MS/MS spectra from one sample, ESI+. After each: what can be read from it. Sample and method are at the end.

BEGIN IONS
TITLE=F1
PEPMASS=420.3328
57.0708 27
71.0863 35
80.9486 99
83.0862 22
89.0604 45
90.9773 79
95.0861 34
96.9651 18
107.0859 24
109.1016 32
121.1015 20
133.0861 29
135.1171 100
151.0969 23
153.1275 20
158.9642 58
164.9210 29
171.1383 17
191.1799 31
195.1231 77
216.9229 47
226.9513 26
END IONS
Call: Ion formula probably C22H46NO6+. RT 10.3 min. CE 27.5.
Peak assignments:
- 57.0708 = C4H9+
- 71.0863 = C5H11+
- 83.0862 = C6H11+
- 95.0861 = C7H11+
- 107.0859 = C8H11+
- 109.1016 = C8H13+
- 151.0969 = C6H15O4+
- 153.1275 = C10H17O+
- 171.1383 = C10H19O2+
- 191.1799 = C14H23+
- 195.1231 = C8H19O5+

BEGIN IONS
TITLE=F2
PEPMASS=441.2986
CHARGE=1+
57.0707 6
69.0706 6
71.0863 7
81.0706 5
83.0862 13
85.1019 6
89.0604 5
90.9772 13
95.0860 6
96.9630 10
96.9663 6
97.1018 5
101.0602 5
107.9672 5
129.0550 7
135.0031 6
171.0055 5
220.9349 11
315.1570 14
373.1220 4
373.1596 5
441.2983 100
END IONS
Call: Ion formula C26H42NaO4+; adduct and structure open. Class: Benzene and substituted derivatives. Another ion of the same compound would help confirm this. RT 10.3 min. CE 27.5.
Peak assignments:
- 57.0707 = C4H9+
- 69.0706 = C5H9+
- 71.0863 = C5H11+
- 81.0706 = C6H9+
- 83.0862 = C6H11+
- 85.1019 = C6H13+
- 95.0860 = C7H11+
- 97.1018 = C7H13+
- 101.0602 = C5H9O2+
- 129.0550 = C6H9O3+
- 441.2983 = precursor

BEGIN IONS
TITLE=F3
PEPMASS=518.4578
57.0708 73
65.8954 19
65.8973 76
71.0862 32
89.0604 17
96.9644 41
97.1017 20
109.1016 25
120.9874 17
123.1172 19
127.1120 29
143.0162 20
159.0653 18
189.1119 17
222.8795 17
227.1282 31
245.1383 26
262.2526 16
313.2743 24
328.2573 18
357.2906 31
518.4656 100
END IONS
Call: Fragments with one fitting formula: 127.1120 C8H15O+, 109.1016 C8H13+, 97.1017 C7H13+, 89.0604 C4H9O2+, 71.0862 C5H11+. Often a marker: 89.0604 (polyethylene glycol unit); isomers are possible. RT 10.3 min. CE 27.5.

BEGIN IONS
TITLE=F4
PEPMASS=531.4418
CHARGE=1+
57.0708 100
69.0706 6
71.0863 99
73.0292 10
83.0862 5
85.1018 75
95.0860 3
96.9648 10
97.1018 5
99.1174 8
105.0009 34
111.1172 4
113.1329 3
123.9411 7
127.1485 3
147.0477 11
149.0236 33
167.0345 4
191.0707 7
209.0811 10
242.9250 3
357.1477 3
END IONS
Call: Ion formula probably C34H59O4+. RT 10.3 min. CE 27.5.
Peak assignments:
- 57.0708 = C4H9+
- 69.0706 = C5H9+
- 71.0863 = C5H11+
- 73.0292 = C3H5O2+
- 83.0862 = C6H11+
- 85.1018 = C6H13+
- 97.1018 = C7H13+
- 99.1174 = C7H15+
- 149.0236 = C8H5O3+
- 191.0707 = C11H11O3+
- 209.0811 = C11H13O4+

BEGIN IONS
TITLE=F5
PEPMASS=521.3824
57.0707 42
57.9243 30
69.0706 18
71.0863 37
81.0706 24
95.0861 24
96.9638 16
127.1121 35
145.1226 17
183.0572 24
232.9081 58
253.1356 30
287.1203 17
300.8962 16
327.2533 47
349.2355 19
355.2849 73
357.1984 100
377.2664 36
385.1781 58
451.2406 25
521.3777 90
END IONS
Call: Ion formula C29H54NaO6+; adduct and structure open. The spectrum may be mixed. RT 10.3 min. CE 27.5.

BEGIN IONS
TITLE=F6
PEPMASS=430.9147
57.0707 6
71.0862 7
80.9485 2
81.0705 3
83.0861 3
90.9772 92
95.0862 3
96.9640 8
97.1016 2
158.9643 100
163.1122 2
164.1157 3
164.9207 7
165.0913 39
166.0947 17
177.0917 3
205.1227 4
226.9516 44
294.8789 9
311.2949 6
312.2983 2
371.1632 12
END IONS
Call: Likely salt cluster ion: C6H6O12Na7+. RT 10.3 min. CE 27.5.

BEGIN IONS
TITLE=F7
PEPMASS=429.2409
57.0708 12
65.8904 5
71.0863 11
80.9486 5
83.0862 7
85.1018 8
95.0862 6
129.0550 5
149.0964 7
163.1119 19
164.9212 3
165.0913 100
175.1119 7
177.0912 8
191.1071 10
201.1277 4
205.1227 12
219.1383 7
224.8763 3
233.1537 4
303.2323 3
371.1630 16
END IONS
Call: Tentatively 9'-Carboxy-alpha-chromanol, Cc1c(C)c2c(c(C)c1O)CCC(C)(CCCC(C)CCCC(C)C(=O)O)O2 (C24H38O4, [M+K]+). A better scan would help confirm this. The spectrum may be mixed. RT 10.3 min. CE 27.5.
Ranked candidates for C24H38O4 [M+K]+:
- 9'-Carboxy-alpha-chromanol, Cc1c(C)c2c(c(C)c1O)CCC(C)(CCCC(C)CCCC(C)C(=O)O)O2: 0.56
- not listed: 0.44
Peak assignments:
- 57.0708 = C4H9+
- 71.0863 = C5H11+
- 83.0862 = C6H11+
- 85.1018 = C6H13+
- 95.0862 = C7H11+
- 129.0550 = C6H9O3+
- 149.0964 = C10H13O+
- 163.1119 = C11H15O+
- 165.0913 = C10H13O2+
- 175.1119 = C12H15O+
- 177.0912 = C11H13O2+
- 191.1071 = C12H15O2+
- 205.1227 = C13H17O2+
- 219.1383 = C14H19O2+
- 371.1630 = C20H28KO4+ (C4H10 lost)

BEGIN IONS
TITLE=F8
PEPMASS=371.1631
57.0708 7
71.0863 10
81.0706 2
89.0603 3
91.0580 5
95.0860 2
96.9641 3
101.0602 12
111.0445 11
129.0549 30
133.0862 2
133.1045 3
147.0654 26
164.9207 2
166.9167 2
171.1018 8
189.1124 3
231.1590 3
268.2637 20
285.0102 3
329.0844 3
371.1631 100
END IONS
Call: Fragments with one fitting formula: 133.0862 C6H13O3+, 129.0549 C6H9O3+, 111.0445 C6H7O2+, 101.0602 C5H9O2+, 95.0860 C7H11+, 89.0603 C4H9O2+, 81.0706 C6H9+, 71.0863 C5H11+. The spectrum may be mixed. RT 10.3 min. CE 27.5.

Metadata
Species: Homo sapiens
Mass spectrometer: Thermo Q Exactive Orbitrap
This injection: material: adipose tissue; clinical group: healthy; extract: hexane phase (neutral lipids); extraction phase: HEX; chromatography: Reversed phase; Thermo Accucore C18 (150 x 2.1mm,2.6um); sample source: Gluteal WAT
Data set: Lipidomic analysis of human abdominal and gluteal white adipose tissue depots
